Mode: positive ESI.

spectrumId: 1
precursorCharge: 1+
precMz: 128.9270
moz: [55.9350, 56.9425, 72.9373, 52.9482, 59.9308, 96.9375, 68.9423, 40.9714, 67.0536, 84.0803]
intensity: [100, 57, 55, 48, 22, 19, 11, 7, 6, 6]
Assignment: Reads as inorganic or metal-containing ion. Confidence 0.80. Eluted at 5.3 min.

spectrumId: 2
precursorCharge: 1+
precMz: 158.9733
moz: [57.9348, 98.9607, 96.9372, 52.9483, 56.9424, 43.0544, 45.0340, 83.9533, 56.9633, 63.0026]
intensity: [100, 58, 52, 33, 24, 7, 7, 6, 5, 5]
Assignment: Reads as inorganic or metal-containing ion. Confidence 0.80. Eluted at 5.3 min.

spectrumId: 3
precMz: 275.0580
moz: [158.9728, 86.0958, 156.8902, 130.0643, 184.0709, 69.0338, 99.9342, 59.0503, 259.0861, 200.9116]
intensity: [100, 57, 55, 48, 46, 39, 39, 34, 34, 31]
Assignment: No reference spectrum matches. No confident formula. By mass alone: 59.0503 C3H7O+. Eluted at 5.3 min.

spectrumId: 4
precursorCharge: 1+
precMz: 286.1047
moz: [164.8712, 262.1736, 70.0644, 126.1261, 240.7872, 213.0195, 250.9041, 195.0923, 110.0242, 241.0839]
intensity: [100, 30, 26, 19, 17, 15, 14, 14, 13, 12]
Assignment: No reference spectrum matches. No confident formula. Mass differences fit CH3NO to 241.0839. By mass alone: 110.0242 C5H4NO2+, 70.0644 C4H8N+. Often a marker: 70.0644 (proline immonium); isomers are possible. Eluted at 5.3 min.

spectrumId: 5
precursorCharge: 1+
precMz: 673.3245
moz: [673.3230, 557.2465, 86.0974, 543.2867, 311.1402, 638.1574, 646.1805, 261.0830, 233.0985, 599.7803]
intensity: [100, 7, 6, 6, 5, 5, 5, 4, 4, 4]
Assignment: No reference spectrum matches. No confident formula. By mass alone: 86.0974 C5H12N+. Often a marker: 86.0974 (leucine or isoleucine immonium); isomers are possible. Eluted at 5.4 min.

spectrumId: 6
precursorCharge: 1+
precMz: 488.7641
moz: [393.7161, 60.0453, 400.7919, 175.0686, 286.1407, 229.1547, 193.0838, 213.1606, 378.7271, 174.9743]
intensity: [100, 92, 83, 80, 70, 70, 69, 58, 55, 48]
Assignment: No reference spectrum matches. No confident formula. By mass alone: 60.0453 C2H6NO+. Eluted at 5.4 min.

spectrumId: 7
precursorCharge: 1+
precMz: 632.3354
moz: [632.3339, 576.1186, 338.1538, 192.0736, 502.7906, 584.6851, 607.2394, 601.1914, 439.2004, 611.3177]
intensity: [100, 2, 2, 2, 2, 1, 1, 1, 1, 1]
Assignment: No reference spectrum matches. No confident formula. Eluted at 5.4 min.

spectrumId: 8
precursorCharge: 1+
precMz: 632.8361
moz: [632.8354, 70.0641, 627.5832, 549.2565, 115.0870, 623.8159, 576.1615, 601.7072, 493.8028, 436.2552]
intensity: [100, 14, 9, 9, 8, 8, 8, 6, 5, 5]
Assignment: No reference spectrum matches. No confident formula. By mass alone: 115.0870 C5H11N2O+, 70.0641 C4H8N+. Often a marker: 70.0641 (proline immonium); isomers are possible. Eluted at 5.4 min.

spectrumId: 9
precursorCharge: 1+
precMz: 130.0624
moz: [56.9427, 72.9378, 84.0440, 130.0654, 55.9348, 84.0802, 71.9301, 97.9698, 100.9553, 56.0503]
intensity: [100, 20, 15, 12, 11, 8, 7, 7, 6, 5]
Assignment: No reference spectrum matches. No confident formula. By mass alone: 84.0440 C4H6NO+, 56.0503 C3H6N+. Often a marker: 84.0440 (glutamate or glutamine fragment); isomers are possible. Eluted at 5.5 min.

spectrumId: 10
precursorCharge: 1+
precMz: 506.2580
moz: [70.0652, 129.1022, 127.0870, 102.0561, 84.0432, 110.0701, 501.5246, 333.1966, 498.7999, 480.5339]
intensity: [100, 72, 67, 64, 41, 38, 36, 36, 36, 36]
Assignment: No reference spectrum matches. No confident formula. By mass alone: 127.0870 C6H11N2O+, 70.0652 C4H8N+. Often a marker: 70.0652 (proline immonium); isomers are possible. Eluted at 5.5 min.

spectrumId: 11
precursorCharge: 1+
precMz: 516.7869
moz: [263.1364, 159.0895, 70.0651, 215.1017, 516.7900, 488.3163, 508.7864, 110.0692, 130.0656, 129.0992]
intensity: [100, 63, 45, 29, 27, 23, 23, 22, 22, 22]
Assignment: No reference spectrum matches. No confident formula. By mass alone: 130.0656 C9H8N+, 70.0651 C4H8N+. Often a marker: 130.0656 (indole methylene), 70.0651 (proline immonium); isomers are possible. Eluted at 5.6 min.

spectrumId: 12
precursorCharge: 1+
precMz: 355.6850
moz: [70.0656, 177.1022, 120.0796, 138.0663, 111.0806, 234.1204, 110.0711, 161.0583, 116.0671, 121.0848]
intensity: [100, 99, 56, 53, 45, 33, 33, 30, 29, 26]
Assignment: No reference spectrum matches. No confident formula. By mass alone: 70.0656 C4H8N+. Often a marker: 70.0656 (proline immonium); isomers are possible. Eluted at 5.6 min.

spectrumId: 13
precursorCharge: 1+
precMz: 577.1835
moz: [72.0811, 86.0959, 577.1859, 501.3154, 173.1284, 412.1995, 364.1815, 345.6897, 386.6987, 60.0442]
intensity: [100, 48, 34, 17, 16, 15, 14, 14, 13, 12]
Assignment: Tentative composition C29H27F2N6O3S+. Confidence 0.57. Eluted at 5.6 min.
Peak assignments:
- m/z 60.0442 C2H6NO+
- m/z 72.0811 C4H10N+
- m/z 86.0959 C5H12N+
- m/z 173.1284 C8H17N2O2+
- m/z 577.1859 precursor
Chance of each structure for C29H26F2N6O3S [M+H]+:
- CN(C)CCn1cnc(-c2cc3nccc(Oc4ccc(NC(=O)CC(=O)Nc5ccccc5F)cc4F)c3s2)c1, p=10%
- CN(C)CCn1cnc(-c2cc3nccc(Oc4ccc(N(C(=O)CC(N)=O)c5ccccc5F)cc4F)c3s2)c1, p=6%
- CN(C)CCn1cnc(-c2cc3nccc(Oc4ccc(C(C(N)=O)C(=O)Nc5ccccc5F)cc4F)c3s2)c1, p=4%
- none of these, p=80%

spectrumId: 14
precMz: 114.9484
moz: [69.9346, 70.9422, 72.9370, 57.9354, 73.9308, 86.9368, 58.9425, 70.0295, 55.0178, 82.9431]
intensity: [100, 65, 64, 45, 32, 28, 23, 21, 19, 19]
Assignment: Reads as inorganic or metal-containing ion. Confidence 0.80. Eluted at 5.6 min.

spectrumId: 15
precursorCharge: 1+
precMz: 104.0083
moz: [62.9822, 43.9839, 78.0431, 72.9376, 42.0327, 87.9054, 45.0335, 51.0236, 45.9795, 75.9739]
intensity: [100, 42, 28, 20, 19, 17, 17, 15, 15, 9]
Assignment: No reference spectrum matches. No confident formula. Eluted at 5.6 min.

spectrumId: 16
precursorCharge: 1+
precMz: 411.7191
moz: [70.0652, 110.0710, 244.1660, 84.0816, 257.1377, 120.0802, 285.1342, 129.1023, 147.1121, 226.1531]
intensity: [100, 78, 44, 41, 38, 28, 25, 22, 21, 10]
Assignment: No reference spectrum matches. No confident formula. By mass alone: 147.1121 C6H15N2O2+, 120.0802 C8H10N+, 84.0816 C5H10N+, 70.0652 C4H8N+. Often a marker: 120.0802 (phenylalanine immonium), 84.0816 (lysine or pipecolate immonium), 70.0652 (proline immonium); isomers are possible. Eluted at 5.7 min.

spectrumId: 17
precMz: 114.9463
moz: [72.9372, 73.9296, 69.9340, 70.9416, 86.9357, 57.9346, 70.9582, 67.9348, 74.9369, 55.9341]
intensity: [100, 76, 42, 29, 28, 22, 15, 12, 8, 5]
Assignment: Reads as inorganic or metal-containing ion. Confidence 0.80. Eluted at 5.8 min.

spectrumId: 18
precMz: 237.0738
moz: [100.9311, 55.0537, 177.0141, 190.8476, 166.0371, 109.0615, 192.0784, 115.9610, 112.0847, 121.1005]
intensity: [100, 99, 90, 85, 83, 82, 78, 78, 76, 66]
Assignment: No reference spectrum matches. No confident formula. By mass alone: 55.0537 C4H7+. Eluted at 5.8 min.

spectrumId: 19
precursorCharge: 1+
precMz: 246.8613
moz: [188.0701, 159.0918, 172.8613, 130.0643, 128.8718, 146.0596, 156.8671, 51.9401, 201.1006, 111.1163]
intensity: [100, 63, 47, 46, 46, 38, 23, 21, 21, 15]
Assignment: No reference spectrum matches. No confident formula. Mass differences fit C2H2O3 to 172.8613. Eluted at 5.8 min.

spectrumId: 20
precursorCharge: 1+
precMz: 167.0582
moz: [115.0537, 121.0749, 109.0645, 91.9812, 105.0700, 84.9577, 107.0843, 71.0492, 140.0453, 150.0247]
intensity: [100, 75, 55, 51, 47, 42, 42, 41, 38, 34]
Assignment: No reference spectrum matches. No confident formula. By mass alone: 115.0537 C9H7+. Eluted at 5.8 min.

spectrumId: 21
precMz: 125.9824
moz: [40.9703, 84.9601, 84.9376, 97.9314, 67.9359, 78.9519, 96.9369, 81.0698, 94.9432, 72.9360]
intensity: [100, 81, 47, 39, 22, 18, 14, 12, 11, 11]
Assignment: Reads as inorganic or metal-containing ion. Confidence 0.80. Eluted at 5.9 min.

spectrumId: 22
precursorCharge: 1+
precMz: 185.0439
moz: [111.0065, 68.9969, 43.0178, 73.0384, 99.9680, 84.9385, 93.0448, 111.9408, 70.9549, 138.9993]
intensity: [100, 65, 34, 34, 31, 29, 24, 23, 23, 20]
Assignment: Tentative composition C8H9O5+. The call may need more than this one scan. Much of the strong signal is not assigned to this ion. Eluted at 5.9 min.

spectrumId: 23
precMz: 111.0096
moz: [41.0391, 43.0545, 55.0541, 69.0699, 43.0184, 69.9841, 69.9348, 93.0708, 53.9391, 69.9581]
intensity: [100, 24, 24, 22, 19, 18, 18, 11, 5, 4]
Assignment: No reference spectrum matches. No confident formula. Eluted at 6.0 min.

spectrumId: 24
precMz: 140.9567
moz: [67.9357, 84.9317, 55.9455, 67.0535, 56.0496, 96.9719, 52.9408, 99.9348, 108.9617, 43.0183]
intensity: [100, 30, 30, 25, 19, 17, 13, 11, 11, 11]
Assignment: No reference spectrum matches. No confident formula. Eluted at 6.0 min.

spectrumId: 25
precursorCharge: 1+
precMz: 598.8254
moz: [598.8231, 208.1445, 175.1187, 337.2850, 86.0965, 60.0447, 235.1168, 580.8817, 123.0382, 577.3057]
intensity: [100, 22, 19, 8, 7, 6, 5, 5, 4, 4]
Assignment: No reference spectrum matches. No confident formula. By mass alone: 86.0965 C5H12N+, 60.0447 C2H6NO+. Often a marker: 86.0965 (leucine or isoleucine immonium); isomers are possible. Eluted at 6.0 min.

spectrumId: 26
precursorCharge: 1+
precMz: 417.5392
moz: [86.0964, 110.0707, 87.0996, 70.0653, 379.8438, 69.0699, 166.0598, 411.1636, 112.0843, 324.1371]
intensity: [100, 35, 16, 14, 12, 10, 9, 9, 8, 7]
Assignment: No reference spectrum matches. No confident formula. By mass alone: 86.0964 C5H12N+, 70.0653 C4H8N+, 69.0699 C5H9+. Often a marker: 86.0964 (leucine or isoleucine immonium); isomers are possible. Eluted at 6.0 min.

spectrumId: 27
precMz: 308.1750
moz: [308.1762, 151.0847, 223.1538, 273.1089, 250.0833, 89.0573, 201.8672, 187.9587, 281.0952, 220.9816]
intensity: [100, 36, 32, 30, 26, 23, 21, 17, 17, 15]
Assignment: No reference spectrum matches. No confident formula. Eluted at 6.1 min.

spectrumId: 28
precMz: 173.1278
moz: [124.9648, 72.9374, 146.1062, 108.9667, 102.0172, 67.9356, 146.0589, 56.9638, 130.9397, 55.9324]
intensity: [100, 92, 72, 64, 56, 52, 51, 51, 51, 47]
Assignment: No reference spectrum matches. No confident formula. Eluted at 6.1 min.

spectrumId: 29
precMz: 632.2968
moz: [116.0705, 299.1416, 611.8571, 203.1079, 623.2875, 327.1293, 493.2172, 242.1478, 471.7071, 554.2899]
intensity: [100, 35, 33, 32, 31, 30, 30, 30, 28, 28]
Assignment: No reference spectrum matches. No confident formula. By mass alone: 116.0705 C5H10NO2+. Eluted at 6.2 min.

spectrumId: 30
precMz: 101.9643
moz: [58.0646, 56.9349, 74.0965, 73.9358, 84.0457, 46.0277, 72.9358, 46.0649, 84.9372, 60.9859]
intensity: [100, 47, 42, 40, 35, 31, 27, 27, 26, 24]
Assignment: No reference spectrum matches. No confident formula. Mass differences fit NH3 to 84.9372. Eluted at 6.2 min.

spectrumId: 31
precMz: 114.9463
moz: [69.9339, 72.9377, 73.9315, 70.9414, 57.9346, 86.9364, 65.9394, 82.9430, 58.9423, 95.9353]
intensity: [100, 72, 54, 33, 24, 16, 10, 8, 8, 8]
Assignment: Reads as inorganic or metal-containing ion. Confidence 0.80. Eluted at 6.2 min.

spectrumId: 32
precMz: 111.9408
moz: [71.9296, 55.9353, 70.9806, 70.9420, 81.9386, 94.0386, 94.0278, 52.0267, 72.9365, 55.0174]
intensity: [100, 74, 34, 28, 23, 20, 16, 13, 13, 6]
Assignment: Reads as inorganic or metal-containing ion. Confidence 0.80. Eluted at 6.2 min.

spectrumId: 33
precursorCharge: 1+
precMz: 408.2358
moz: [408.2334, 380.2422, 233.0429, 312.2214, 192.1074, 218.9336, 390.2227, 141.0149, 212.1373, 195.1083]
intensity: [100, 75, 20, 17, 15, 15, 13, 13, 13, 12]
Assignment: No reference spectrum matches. No confident formula. Mass differences fit H2O to 390.2227, CO to 380.2422. Eluted at 6.2 min.

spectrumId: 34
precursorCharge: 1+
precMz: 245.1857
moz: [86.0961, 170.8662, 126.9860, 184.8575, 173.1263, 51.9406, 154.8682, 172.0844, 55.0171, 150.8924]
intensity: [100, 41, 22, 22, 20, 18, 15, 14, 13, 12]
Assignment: C12H25N2O3+; most likely C12H24N2O3 as [M+H]+. No structure assigned. Much of the strong signal is not assigned to this ion. Eluted at 6.3 min.

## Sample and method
Source: Homo sapiens
Acquired on: 6545 Q-TOF LC/MS
Method: reversed-phase LC
Dose: 5 uL injection
Dataset: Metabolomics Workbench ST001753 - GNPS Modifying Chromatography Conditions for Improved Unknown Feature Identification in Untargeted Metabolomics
